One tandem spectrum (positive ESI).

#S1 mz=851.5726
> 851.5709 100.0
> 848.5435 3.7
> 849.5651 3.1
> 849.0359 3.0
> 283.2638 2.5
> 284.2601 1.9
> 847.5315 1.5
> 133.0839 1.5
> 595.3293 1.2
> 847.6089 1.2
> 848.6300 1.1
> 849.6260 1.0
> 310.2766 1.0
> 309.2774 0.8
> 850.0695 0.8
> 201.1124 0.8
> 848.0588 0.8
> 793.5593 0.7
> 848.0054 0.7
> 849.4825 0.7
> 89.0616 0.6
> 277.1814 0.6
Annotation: Ion formula probably C42H84NaO15+. This ion alone may not settle the call. Elutes at 7.3 min.
